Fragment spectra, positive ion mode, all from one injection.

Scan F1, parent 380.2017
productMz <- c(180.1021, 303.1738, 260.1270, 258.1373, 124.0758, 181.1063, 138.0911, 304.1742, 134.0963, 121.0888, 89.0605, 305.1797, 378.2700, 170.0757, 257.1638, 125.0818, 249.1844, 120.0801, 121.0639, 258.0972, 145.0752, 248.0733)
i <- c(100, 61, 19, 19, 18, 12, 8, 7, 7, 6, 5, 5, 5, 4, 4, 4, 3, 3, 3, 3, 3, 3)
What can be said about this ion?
By mass alone: 134.0963 C9H12N+, 89.0605 C4H9O2+. Eluted at 176 s.

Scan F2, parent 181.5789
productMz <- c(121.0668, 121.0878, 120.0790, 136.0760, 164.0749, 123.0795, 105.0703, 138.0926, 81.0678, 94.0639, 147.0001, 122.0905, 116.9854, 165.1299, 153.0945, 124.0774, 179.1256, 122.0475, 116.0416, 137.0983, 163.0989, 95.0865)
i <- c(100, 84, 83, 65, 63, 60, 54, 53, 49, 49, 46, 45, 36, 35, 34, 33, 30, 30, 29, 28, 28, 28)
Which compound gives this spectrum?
No annotation. Eluted at 166 s.

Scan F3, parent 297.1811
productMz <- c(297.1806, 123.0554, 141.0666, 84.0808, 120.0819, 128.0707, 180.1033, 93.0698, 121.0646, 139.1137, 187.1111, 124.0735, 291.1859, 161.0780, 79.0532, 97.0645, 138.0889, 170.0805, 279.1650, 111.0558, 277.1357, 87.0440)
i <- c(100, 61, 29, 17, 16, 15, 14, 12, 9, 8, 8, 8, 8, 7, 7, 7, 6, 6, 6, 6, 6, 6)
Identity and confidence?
Tentative composition C15H25N2O4+. This scan alone may not settle the call. Eluted at 168 s.
Annotated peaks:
84.0808 C5H10N+
87.0440 C4H7O2+
93.0698 C7H9+
97.0645 C6H9O+
111.0558 C5H7N2O+ (loss of C10H18O3)
120.0819 C8H10N+ (loss of C7H15NO4)
121.0646 C8H9O+ (loss of C7H16N2O3)
123.0554 C6H7N2O+ (loss of C9H18O3)
128.0707 C6H10NO2+ (loss of C9H15NO2)
141.0666 C6H9N2O2+ (loss of C9H16O2)
180.1033 C10H14NO2+ (loss of C5H11NO2)
297.1806 precursor

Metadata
Organism: Homo sapiens
Acquired on: maXis
Material: stool
Recent antibiotic use: <1 week
Extract: ethanol extraction
Clinical group: rotavirus vaccine non-responder
Dataset: CMI - UVA Fecal Metabolomics 10.11.2018
